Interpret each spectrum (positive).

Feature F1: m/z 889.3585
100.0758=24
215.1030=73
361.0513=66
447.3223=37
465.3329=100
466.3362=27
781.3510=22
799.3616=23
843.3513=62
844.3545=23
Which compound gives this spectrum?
Neutral losses: CH2O2 to 843.3513. Small ions: 100.0758 C5H10NO+. Observed at 7.2 min.

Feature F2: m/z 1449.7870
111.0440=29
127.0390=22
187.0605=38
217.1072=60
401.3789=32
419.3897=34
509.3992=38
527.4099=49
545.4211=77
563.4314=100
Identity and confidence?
Small ions: 127.0390 C6H7O3+, 111.0440 C6H7O2+. Observed at 6.9 min.

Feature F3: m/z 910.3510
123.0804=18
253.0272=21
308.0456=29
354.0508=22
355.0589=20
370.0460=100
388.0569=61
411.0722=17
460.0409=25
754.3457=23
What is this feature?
Small ions: 123.0804 C8H11O+. Observed at 7.1 min.

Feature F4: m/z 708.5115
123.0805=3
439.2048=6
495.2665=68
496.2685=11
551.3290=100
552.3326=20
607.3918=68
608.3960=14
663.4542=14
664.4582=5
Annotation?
Tentative formulas, best first: C44H71NO4P+, score 0.13. Neutral losses: C2H7N to 663.4542. Observed at 8.5 min.

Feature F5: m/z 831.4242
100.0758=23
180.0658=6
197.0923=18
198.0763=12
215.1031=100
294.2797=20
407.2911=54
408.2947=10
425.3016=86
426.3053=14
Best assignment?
Small ions: 100.0758 C5H10NO+. Observed at 6.8 min.

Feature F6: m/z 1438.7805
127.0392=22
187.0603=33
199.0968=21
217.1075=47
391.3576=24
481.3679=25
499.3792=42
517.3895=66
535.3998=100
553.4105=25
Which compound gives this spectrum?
Small ions: 127.0392 C6H7O3+. Observed at 6.1 min.

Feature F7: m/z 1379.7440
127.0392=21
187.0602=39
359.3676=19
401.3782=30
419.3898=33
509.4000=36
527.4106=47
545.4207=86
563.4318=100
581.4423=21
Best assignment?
Small ions: 127.0392 C6H7O3+. Observed at 5.9 min.

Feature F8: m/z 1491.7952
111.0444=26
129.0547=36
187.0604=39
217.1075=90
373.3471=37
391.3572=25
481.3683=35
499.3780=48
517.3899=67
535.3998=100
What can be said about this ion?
Small ions: 129.0547 C6H9O3+, 111.0444 C6H7O2+. Observed at 7.2 min.

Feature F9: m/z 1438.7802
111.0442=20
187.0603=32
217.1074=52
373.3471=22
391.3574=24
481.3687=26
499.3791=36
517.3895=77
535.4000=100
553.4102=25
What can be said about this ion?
Small ions: 111.0442 C6H7O2+. Observed at 6.4 min.

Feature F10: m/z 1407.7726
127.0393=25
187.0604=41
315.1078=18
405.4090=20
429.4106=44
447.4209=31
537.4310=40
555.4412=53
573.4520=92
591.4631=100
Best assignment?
Small ions: 127.0393 C6H7O3+. Observed at 6.4 min.

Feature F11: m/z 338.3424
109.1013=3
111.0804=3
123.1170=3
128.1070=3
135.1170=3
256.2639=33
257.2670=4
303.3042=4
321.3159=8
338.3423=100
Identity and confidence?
Likely the lipid FA 22:1 amide (C22H43NO, [M+H]+). Observed at 8.8 min.
Peaks: m/z 109.1013 C8H13+ | m/z 111.0804 C7H11O+ | m/z 123.1170 C9H15+ | m/z 128.1070 C7H14NO+ | m/z 135.1170 C10H15+ | m/z 256.2639 C16H34NO+ | m/z 303.3042 C22H39+ | m/z 321.3159 C22H41O+ | m/z 338.3423 precursor

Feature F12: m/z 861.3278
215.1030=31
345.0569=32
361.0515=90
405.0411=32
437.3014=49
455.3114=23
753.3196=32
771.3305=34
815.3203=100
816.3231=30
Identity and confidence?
Neutral losses: CH2O2 to 815.3203. Observed at 6.5 min.

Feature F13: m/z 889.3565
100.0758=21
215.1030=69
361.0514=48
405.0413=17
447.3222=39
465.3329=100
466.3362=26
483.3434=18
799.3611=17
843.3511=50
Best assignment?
Neutral losses: CH2O2 to 843.3511. Small ions: 100.0758 C5H10NO+. Observed at 7.1 min.

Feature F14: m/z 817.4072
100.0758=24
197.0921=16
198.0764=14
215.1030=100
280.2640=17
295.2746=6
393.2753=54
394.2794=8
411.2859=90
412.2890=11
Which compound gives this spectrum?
Small ions: 100.0758 C5H10NO+. Observed at 6.3 min.

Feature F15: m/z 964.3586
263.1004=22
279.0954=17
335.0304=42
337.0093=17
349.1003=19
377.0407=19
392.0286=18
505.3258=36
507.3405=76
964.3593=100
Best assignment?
No annotation. Observed at 7.1 min.

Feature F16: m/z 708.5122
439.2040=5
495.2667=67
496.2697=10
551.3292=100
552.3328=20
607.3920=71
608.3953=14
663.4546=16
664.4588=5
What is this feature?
Tentative formulas, best first: C44H71NO4P+, score 0.14. Neutral losses: C2H7N to 663.4546. Observed at 8.6 min.

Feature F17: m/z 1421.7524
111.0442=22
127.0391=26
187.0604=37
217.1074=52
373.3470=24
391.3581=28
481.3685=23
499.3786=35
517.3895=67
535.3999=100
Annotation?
Small ions: 127.0391 C6H7O3+, 111.0442 C6H7O2+. Observed at 6.4 min.

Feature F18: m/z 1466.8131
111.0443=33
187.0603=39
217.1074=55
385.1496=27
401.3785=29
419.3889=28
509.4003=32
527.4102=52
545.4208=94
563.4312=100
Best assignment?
Small ions: 111.0443 C6H7O2+. Observed at 6.9 min.

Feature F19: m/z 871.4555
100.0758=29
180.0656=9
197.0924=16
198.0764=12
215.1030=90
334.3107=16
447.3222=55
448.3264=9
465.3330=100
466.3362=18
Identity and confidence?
Small ions: 100.0758 C5H10NO+. Observed at 7.3 min.

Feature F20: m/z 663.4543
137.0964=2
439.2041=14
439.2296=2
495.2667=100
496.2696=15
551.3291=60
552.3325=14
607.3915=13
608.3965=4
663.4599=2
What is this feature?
[M+H]+ of C42H63O4P, probably Tris(2,4-di-tert-butylphenyl)phosphate, CC(C)(C)c1ccc(OP(=O)(Oc2ccc(C(C)(C)C)cc2C(C)(C)C)Oc2ccc(C(C)(C)C)cc2C(C)(C)C)c(C(C)(C)C)c1. Class: Organic phosphoric acids and derivatives. Observed at 8.7 min.
Candidates for C42H63O4P [M+H]+, with the chance of each: Tris(2,4-di-tert-butylphenyl)phosphate, CC(C)(C)c1ccc(OP(=O)(Oc2ccc(C(C)(C)C)cc2C(C)(C)C)Oc2ccc(C(C)(C)C)cc2C(C)(C)C)c(C(C)(C)C)c1: 83% | something else: 17%
Peaks: m/z 439.2041 C26H32O4P+ | m/z 495.2667 C30H40O4P+ | m/z 551.3291 C34H48O4P+ | m/z 607.3915 C38H56O4P+ | m/z 663.4599 precursor

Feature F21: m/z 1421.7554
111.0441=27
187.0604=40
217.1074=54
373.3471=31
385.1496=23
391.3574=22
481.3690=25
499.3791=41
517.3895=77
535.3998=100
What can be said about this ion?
Small ions: 111.0441 C6H7O2+. Observed at 6.4 min.

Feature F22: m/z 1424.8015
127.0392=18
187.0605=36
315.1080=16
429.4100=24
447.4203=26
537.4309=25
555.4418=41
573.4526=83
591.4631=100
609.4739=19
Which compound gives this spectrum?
Small ions: 127.0392 C6H7O3+. Observed at 6.3 min.

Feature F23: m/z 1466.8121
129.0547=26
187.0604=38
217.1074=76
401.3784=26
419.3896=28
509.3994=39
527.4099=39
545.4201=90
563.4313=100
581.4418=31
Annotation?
Small ions: 129.0547 C6H9O3+. Observed at 6.7 min.

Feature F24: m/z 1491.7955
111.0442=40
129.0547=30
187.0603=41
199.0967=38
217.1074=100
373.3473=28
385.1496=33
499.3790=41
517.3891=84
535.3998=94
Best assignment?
Small ions: 129.0547 C6H9O3+, 111.0442 C6H7O2+. Observed at 6.9 min.

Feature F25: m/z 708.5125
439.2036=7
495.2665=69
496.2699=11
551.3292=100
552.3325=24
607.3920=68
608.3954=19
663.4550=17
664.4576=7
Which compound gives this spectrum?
Tentative formulas, best first: C44H71NO4P+, score 0.12. Neutral losses: C2H7N to 663.4550. Observed at 8.7 min.

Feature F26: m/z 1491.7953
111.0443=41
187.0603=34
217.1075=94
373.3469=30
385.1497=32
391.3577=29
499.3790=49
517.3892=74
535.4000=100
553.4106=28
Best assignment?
Small ions: 111.0443 C6H7O2+. Observed at 7.1 min.

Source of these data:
Species: Chryseobacterium sp. YR221
Instrument: Q Exactive
Medium: R2A
Material: culture supernatant
Strain: Chryseobacterium sp. YR221
Method: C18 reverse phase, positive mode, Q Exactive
Extract: methanol-water (1:1)
Dataset: Populus trees 153 microbial isolates
